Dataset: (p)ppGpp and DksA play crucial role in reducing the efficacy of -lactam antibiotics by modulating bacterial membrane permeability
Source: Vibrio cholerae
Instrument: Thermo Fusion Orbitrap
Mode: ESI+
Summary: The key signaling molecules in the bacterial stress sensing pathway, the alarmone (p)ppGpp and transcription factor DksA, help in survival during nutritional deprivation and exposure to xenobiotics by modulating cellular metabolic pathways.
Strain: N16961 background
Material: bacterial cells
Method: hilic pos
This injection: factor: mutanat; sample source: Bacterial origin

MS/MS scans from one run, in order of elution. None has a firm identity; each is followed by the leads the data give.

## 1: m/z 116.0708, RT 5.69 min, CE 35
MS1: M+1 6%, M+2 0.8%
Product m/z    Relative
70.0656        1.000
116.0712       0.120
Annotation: Likely formula C5H9NO2 ([M+H]+, ion C5H10NO2+). Likely class: Carboxylic acids and derivatives. A better scan would help confirm this. Confidence 0.73.
Chance of each structure for C5H9NO2 [M+H]+: Proline, O=C(O)C1CCCN1 (0.32); Allylglycine, C=CCC(N)C(=O)O (0.03); something else (0.65)
Peaks: 70.0656 C4H8N+; 116.0712 C5H10NO2+ (precursor)

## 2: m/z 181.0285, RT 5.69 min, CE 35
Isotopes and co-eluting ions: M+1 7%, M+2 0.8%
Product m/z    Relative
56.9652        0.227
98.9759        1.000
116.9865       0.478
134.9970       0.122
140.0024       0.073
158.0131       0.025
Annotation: Likely inorganic or metal-containing ion. Confidence 0.80.

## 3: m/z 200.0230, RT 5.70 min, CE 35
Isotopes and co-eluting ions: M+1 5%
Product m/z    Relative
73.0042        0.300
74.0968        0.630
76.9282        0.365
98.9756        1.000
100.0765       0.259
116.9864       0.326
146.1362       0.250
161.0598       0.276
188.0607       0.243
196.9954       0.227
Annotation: Likely inorganic or metal-containing ion. Confidence 0.80.

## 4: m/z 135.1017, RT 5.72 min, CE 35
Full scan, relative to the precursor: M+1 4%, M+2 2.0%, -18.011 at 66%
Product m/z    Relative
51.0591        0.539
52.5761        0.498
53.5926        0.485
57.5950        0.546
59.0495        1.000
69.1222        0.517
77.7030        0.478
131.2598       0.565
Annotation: Ion formula C6H15O3+; adduct and structure open. A better scan would help confirm this. Some main peaks are unassigned, so the spectrum may be mixed.

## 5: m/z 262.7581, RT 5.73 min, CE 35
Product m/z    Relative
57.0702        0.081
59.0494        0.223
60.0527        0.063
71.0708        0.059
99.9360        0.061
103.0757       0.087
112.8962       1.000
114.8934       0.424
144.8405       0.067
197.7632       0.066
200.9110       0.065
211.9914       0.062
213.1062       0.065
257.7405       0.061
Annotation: Formula: undetermined. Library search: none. The spectrum may be mixed.

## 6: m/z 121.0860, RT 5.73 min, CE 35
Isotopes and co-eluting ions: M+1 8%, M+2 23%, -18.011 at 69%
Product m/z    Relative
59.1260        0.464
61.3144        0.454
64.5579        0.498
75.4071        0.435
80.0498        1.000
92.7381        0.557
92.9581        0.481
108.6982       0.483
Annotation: Ion formula probably C5H13O3+. A better scan would help confirm this. Some main peaks are unassigned, so the spectrum may be mixed.

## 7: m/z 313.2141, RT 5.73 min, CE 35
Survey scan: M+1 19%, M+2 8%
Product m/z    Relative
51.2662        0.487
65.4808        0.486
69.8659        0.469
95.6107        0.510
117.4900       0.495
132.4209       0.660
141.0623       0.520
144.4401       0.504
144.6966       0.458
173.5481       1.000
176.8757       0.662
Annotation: Ion formula C16H34KO3+; adduct and structure open. Another ion of the same compound would help confirm this. Some main peaks are unassigned, so the spectrum may be mixed.

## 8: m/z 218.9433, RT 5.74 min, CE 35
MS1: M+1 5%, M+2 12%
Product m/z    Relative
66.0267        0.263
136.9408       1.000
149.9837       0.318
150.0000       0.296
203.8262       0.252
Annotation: Likely inorganic or metal-containing ion. Confidence 0.65.

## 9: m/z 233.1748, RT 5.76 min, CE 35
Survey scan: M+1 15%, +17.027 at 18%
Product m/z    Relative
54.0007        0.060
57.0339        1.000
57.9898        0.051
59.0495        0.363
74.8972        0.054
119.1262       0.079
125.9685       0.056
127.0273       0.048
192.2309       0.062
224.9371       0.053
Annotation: Ion formula probably C12H25O4+. Confidence 0.73.
Chance of each structure: CC=COC(C)COCC(C)OCC(C)O as [M+H]+ (in silico) (0.05); Tetrapropylene glycol, CC(O)COC(C)COC(C)COC(C)CO as [M+H-H2O]+ (0.04); 3-[3-(3-prop-2-enoxypropoxy)propoxy]propan-1-ol, C=CCOCCCOCCCOCCCO as [M+H]+ (0.03); something else (0.88)
Peaks: 57.0339 C3H5O+; 59.0495 C3H7O+

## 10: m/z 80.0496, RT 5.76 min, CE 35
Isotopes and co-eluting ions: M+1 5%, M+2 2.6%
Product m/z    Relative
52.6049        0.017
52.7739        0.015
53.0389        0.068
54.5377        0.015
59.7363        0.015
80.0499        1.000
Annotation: Ion formula C5H6N+; adduct and structure open. A better scan would help confirm this. Confidence 0.96.
Peaks: 53.0389 C4H5+; 80.0499 C5H6N+ (precursor)

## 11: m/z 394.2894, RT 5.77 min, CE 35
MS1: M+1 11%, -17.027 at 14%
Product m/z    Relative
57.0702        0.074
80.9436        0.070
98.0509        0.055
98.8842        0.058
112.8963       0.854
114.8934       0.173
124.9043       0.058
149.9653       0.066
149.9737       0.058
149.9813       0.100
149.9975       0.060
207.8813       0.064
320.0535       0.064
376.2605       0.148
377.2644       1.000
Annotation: Ion formula probably C21H37N4O3+. The selected precursor is its M+1 isotope peak.

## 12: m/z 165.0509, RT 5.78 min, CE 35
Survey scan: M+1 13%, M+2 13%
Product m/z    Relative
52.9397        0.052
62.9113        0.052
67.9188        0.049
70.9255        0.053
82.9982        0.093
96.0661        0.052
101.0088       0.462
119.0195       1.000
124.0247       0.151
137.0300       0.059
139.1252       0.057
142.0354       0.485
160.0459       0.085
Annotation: Reads as magnesium adduct ion (MgC6H9N2O2+). Confidence 0.65.

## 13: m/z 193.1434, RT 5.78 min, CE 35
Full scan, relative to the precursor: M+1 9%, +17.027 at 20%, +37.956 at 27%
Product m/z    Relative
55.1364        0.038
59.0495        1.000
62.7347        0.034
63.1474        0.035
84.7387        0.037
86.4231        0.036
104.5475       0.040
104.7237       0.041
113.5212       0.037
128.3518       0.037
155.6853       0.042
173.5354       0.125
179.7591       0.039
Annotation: Likely formula C9H20O4 ([M+H]+, ion C9H21O4+). A better scan would help confirm this. Confidence 0.91.
Chance of each structure for C9H20O4 [M+H]+: 2-[2-(2-hydroxypropoxy)propoxy]propan-1-ol, CC(O)COC(C)COC(C)CO (0.17); 1-[2-(2-hydroxypropoxy)propoxy]propan-2-ol, CC(O)COCC(C)OCC(C)O (0.09); 3-[3-(3-hydroxypropoxy)propoxy]propan-1-ol, OCCCOCCCOCCCO (0.06); something else (0.68)
Peaks: 59.0495 C3H7O+

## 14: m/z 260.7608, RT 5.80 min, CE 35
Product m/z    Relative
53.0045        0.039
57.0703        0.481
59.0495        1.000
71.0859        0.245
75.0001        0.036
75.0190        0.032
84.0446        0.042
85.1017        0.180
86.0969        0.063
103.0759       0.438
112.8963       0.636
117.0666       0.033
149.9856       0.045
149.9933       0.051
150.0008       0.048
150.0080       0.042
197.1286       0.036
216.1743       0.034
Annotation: Formula: undetermined. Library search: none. The spectrum may be mixed.

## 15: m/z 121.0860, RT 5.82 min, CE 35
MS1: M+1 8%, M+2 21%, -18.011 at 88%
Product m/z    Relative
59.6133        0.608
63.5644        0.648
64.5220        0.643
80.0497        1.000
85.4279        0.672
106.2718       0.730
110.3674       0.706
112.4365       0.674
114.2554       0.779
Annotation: Ion formula probably C5H13O3+. A better scan would help confirm this. Some main peaks are unassigned, so the spectrum may be mixed.

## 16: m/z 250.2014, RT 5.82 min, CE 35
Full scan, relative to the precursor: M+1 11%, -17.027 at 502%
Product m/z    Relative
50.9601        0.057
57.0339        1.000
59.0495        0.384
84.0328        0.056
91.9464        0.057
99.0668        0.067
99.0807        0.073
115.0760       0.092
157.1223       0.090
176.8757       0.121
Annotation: Ion formula probably C12H28NO4+. Confidence 0.67.
Chance of each structure for C12H24O4 [M+NH4]+: C=CCOCC(C)OCC(C)OCC(C)O (0.31); 2-[2-(2-prop-2-enoxypropoxy)propoxy]propan-1-ol, C=CCOC(C)COC(C)COC(C)CO (0.05); something else (0.64)
Peaks: 57.0339 C3H5O+; 59.0495 C3H7O+; 99.0807 C6H11O+; 115.0760 C6H11O2+; 157.1223 C9H17O2+

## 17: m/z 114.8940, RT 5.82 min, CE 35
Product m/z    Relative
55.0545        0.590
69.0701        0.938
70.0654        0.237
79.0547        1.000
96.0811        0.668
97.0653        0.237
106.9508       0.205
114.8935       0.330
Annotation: Formula: undetermined. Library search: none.

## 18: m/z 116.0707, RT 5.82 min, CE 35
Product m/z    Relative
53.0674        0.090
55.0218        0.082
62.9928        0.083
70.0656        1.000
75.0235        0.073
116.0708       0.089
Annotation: Likely formula C5H9NO2 ([M+H]+, ion C5H10NO2+). Confidence 0.83.
Chance of each structure for C5H9NO2 [M+H]+: Proline, O=C(O)C1CCCN1 (0.37); Allylglycine, C=CCC(N)C(=O)O (0.04); something else (0.59)
Peaks: 70.0656 C4H8N+; 116.0708 C5H10NO2+ (precursor)

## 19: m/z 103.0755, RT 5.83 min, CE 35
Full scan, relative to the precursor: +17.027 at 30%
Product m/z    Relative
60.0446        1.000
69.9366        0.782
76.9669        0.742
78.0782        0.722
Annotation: Ion formula C5H11O2+; adduct and structure open. Possibly formed in the source. Some main peaks are unassigned, so the spectrum may be mixed.
